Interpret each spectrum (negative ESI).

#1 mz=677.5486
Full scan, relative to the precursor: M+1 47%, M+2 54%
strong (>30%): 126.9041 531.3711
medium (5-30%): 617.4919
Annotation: Likely inorganic or metal-containing ion. A better scan would help confirm this. RT = 10.4 min

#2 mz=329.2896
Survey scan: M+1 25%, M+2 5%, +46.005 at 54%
strong (>30%): 329.2885 [precursor]
medium (5-30%): 311.2785 [C20H39S- (loss of H2O)] 313.2567 [C19H37OS- (loss of CH4)]
weak (<5%): 282.2818 283.2635 295.2494 312.2828
Annotation: Ion formula probably C20H41OS-. A better scan would help confirm this. RT = 10.4 min

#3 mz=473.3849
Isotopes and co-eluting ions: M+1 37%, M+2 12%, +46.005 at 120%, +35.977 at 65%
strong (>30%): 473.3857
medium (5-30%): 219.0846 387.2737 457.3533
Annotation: Ion formula probably C27H53O6-. A better scan would help confirm this. RT = 10.4 min

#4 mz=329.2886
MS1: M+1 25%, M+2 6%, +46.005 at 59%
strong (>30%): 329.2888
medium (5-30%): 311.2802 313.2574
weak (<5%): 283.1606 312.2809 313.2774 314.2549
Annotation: Ion formula probably C20H41OS-. A better scan would help confirm this. RT = 10.4 min

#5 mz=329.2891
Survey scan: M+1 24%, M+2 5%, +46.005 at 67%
strong (>30%): 329.2888 [precursor]
medium (5-30%): 311.2786 [C20H39S- (loss of H2O)] 313.2577 [C19H37OS- (loss of CH4)]
weak (<5%): 283.2652 312.2795 314.2600 314.3673
Annotation: Ion formula probably C20H41OS-. A better scan would help confirm this. RT = 10.4 min

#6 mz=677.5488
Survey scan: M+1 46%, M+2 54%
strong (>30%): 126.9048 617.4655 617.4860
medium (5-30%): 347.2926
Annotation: Likely inorganic or metal-containing ion. A better scan would help confirm this. RT = 10.4 min

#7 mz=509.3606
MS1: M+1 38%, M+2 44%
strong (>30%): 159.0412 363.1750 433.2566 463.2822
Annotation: Ion formula probably C27H54ClO6-. Another ion of the same compound would help confirm this. Some main peaks are unassigned, so the spectrum may be mixed. RT = 10.4 min

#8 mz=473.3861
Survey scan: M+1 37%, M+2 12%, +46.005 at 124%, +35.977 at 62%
strong (>30%): 473.3856 [precursor]
medium (5-30%): 219.0881 [C9H15O6-] 311.2796 387.2758 [C21H39O6- (loss of C6H14)] 457.3512
Annotation: Ion formula probably C27H53O6-. A better scan would help confirm this. RT = 10.4 min

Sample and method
Instrument: Bruker timsTOF
Run type: blank
Project: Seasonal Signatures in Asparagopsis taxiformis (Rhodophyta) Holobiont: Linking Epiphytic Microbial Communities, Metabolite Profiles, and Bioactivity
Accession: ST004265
